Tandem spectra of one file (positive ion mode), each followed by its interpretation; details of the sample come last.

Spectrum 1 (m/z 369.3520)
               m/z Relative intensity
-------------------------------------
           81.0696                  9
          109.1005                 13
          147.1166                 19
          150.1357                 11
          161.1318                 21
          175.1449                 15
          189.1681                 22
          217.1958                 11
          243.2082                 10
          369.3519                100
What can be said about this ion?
Ion formula probably C27H45+. Eluted at 575 s.

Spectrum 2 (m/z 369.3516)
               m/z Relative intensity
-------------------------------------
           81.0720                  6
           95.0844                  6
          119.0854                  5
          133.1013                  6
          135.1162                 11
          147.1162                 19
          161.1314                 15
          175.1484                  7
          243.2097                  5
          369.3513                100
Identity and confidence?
[M+H-H2O]+ of C27H46O; best candidate, uncertain: Cholesterol, CC(C)CCCC(C)C1CCC2C3CC=C4CC(O)CCC4(C)C3CCC12C. Likely class: Steroids and steroid derivatives. Estimated probability 0.60. Eluted at 577 s.
Peak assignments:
369.3513 precursor
243.2097 C18H27+
175.1484 C13H19+
161.1314 C12H17+
147.1162 C11H15+
135.1162 C10H15+
133.1013 C10H13+
119.0854 C9H11+
95.0844 C7H11+
Chance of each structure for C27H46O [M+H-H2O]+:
60% Cholesterol, CC(C)CCCC(C)C1CCC2C3CC=C4CC(O)CCC4(C)C3CCC12C
40% none of these

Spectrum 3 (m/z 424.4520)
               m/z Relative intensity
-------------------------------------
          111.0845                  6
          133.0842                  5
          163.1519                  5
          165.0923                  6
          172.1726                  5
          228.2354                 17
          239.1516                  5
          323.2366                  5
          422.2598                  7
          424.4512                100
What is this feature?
Ion formula probably C28H58NO+. This scan alone may not settle the call. Eluted at 596 s.

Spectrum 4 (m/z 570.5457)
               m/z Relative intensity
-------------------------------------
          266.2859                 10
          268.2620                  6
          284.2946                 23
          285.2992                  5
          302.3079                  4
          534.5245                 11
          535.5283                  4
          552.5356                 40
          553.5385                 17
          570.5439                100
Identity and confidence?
Likely formula C35H71NO4 ([M+H]+, ion C35H72NO4+). This scan alone may not settle the call. Estimated probability 0.87. Eluted at 574 s.
Peak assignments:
570.5439 precursor
552.5356 C35H70NO3+ (H2O lost)
534.5245 C35H68NO2+ (2 H2O lost)
284.2946 C18H38NO+
268.2620 C17H34NO+

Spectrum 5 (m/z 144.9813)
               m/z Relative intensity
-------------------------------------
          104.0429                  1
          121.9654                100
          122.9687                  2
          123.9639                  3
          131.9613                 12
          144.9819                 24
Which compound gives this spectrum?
Likely inorganic or metal-containing ion. Estimated probability 0.80. Eluted at 582 s.

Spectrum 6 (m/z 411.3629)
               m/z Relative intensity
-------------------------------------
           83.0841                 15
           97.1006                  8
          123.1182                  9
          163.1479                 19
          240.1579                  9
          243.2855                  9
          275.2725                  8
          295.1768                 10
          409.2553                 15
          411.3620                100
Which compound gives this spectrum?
Ion formula probably C29H47O+. This scan alone may not settle the call. Eluted at 580 s.

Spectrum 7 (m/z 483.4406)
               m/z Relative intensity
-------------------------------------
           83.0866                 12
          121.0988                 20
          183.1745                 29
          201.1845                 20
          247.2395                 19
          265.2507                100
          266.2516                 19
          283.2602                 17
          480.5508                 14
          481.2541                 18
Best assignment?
The ion is C30H59O4+. Eluted at 577 s.

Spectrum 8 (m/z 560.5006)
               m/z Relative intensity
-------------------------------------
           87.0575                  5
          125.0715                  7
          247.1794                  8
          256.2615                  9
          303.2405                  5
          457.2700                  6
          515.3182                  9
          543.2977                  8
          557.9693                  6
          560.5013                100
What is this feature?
Ion formula probably C36H66NO3+. This scan alone may not settle the call. Eluted at 593 s.

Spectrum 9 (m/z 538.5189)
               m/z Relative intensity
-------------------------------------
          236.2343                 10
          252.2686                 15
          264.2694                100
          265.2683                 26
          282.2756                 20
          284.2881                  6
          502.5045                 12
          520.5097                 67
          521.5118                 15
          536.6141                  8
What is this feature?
The ion is C34H68NO3+. This scan alone may not settle the call. Eluted at 592 s.

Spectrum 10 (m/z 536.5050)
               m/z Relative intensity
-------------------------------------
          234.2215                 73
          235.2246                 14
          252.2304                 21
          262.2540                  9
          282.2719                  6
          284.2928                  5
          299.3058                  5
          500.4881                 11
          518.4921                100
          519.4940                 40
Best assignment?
Likely the lipid Cer 34:2;O2 (C34H65NO3, [M+H]+). Estimated probability 0.75. Eluted at 573 s.
Peak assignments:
518.4921 C34H64NO2+ (H2O lost)
234.2215 C16H28N+

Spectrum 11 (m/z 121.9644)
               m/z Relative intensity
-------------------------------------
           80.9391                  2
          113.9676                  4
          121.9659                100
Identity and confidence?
Likely inorganic or metal-containing ion. This scan alone may not settle the call. Estimated probability 0.78. Eluted at 588 s.

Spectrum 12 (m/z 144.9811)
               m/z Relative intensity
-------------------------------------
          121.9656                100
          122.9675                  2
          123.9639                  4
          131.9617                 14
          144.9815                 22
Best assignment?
Likely inorganic or metal-containing ion. Estimated probability 0.80. Eluted at 616 s.

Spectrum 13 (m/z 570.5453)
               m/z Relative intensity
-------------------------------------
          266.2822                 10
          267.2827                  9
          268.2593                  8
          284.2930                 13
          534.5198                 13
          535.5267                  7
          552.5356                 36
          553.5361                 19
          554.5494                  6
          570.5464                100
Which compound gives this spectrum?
The ion is C35H72NO4+. This scan alone may not settle the call. Eluted at 575 s.

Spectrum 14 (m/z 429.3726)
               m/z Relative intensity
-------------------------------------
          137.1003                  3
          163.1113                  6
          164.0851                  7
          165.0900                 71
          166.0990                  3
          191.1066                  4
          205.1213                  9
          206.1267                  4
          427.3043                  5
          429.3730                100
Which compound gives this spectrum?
Likely formula C29H48O2 ([M+H]+, ion C29H49O2+). Likely class: Prenol lipids. Estimated probability 0.71. Eluted at 579 s.
Peak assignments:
429.3730 precursor
205.1213 C13H17O2+
191.1066 C12H15O2+
165.0900 C10H13O2+
163.1113 C11H15O+
Chance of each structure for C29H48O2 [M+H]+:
30% C=C(C)CCCC(C)CCCC(C)CCCC1(C)CCc2c(C)c(O)c(C)c(C)c2O1
3% C=C(C)C(CCC(C)CCCC(C)C)CCC1(C)CCc2c(C)c(O)c(C)c(C)c2O1
67% none of these

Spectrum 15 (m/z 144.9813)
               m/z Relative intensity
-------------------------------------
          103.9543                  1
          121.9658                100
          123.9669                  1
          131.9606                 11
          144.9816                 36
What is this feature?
Likely inorganic or metal-containing ion. Estimated probability 0.80. Eluted at 583 s.

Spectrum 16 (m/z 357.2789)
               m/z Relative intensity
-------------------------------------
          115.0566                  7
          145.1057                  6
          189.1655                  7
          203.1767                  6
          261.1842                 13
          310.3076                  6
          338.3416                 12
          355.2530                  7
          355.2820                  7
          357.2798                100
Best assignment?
The ion is C24H37O2+. This scan alone may not settle the call. Eluted at 579 s.

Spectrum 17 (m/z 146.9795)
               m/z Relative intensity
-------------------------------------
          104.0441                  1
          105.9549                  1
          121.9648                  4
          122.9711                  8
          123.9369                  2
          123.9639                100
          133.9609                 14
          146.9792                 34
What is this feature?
Likely inorganic or metal-containing ion. Estimated probability 0.80. Eluted at 615 s.

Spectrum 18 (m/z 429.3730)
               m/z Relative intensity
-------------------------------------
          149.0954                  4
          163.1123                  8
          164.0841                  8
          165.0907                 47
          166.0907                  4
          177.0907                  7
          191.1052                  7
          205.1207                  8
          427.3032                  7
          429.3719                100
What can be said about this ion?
The ion is C29H49O2+. This scan alone may not settle the call. Estimated probability 0.96. Eluted at 582 s.
Peak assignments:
429.3719 precursor
177.0907 C11H13O2+
165.0907 C10H13O2+
163.1123 C11H15O+
149.0954 C10H13O+

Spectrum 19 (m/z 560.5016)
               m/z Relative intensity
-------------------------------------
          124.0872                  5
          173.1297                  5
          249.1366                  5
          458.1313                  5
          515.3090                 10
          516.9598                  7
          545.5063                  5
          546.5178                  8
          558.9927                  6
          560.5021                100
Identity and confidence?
Ion formula probably C36H66NO3+. This scan alone may not settle the call. Eluted at 594 s.

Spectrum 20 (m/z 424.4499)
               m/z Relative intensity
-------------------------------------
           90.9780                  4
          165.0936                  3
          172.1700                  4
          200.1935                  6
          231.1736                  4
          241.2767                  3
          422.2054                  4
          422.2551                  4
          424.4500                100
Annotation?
Ion formula probably C28H58NO+. This scan alone may not settle the call. Eluted at 597 s.

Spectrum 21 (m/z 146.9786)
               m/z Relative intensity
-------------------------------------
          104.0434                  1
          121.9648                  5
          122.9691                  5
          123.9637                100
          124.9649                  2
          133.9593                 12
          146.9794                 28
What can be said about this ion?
Likely inorganic or metal-containing ion. Estimated probability 0.80. Eluted at 621 s.

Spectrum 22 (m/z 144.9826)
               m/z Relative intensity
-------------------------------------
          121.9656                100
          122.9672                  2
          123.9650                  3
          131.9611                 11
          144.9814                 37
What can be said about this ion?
Likely inorganic or metal-containing ion. Estimated probability 0.80. Eluted at 615 s.

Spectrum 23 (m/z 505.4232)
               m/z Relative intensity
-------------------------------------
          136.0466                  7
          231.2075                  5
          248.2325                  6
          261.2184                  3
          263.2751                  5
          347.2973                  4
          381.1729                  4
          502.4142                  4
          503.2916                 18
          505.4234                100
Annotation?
The ion is C30H58NaO4+. Another ion of the same compound would help confirm this. Eluted at 578 s.

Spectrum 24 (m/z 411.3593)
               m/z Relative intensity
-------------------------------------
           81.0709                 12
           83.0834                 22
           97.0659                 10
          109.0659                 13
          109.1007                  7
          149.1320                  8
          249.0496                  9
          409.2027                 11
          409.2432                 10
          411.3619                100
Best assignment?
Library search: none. Formula: undetermined. Fragments with one fitting formula: 149.1320 C11H17+, 109.1007 C8H13+. Eluted at 581 s.

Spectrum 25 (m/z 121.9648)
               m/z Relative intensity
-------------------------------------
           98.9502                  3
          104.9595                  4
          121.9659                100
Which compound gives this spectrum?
Likely inorganic or metal-containing ion. This scan alone may not settle the call. Estimated probability 0.77. Eluted at 607 s.

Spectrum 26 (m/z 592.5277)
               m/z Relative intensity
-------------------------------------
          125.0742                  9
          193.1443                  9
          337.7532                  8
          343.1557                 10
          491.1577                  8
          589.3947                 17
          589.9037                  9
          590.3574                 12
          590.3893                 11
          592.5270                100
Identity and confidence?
Ion formula probably C37H70NO4+. This scan alone may not settle the call. Eluted at 579 s.

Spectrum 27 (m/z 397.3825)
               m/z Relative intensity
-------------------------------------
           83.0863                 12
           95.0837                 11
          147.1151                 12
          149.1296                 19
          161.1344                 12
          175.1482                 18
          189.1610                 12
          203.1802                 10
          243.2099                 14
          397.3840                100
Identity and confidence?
Ion formula probably C29H49+. Eluted at 614 s.

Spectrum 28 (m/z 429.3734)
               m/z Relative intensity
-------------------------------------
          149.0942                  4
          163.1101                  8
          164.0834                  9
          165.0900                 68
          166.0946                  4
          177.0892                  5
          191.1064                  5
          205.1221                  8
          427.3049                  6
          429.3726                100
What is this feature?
The ion is C29H49O2+. This scan alone may not settle the call. Estimated probability 0.96. Eluted at 581 s.
Peak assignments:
429.3726 precursor
205.1221 C13H17O2+
191.1064 C12H15O2+
165.0900 C10H13O2+
164.0834 C10H12O2+•

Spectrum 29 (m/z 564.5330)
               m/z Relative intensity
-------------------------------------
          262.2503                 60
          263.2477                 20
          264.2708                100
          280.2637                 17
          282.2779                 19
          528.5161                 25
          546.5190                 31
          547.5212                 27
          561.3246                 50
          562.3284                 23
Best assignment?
The ion is C36H70NO3+. Eluted at 597 s.

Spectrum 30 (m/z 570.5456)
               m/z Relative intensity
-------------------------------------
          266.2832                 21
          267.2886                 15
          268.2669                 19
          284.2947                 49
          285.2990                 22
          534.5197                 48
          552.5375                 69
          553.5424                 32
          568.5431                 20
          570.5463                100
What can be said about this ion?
The ion is C35H72NO4+. Eluted at 572 s.

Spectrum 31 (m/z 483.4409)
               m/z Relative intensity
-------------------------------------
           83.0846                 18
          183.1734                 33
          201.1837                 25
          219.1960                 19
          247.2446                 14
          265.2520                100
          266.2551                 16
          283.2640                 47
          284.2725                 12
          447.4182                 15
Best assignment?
Tentatively 12-dodecanoyloxyoctadecanoic acid, CCCCCCCCCCCC(=O)OC(CCCCCC)CCCCCCCCCCC(=O)O or a related isomer (C30H58O4, [M+H]+). Likely class: Fatty Acyls. Estimated probability 0.52. Eluted at 578 s.
Peak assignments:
447.4182 C30H55O2+ (2 H2O lost)
265.2520 C18H33O+
219.1960 C12H27O3+
201.1837 C12H25O2+
183.1734 C12H23O+
83.0846 C6H11+
Chance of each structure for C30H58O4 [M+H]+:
10% FAHFA 30:0, CCCCCCCCCCCC(=O)OC(CCCCCCCCC)CCCCCCCC(=O)O
10% 12-dodecanoyloxyoctadecanoic acid, CCCCCCCCCCCC(=O)OC(CCCCCC)CCCCCCCCCCC(=O)O
4% 10-dodecanoyloxyoctadecanoic acid, CCCCCCCCCCCC(=O)OC(CCCCCCCC)CCCCCCCCC(=O)O
76% none of these

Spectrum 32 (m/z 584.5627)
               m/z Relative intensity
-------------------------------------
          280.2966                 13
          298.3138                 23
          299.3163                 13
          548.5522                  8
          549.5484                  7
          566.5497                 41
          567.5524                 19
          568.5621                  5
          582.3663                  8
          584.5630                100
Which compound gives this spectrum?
The ion is C36H74NO4+. This scan alone may not settle the call. Eluted at 591 s.

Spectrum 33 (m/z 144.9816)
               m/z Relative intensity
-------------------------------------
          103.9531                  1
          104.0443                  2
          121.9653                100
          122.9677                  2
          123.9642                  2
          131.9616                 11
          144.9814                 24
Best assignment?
Likely inorganic or metal-containing ion. Estimated probability 0.80. Eluted at 581 s.

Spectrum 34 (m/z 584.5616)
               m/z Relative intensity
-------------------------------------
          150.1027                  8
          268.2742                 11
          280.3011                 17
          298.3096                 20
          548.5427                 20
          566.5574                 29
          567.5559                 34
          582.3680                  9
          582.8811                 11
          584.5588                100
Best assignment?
The ion is C36H74NO4+. Eluted at 591 s.

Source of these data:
Sample origin: Homo sapiens
Instrument: maXis impact HD
Extract: 90% ethanol-water
Material: stool (fecal swab)
Method: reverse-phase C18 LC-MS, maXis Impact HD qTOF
Project: American Gut Phase 1 - Metabolomics
Accession: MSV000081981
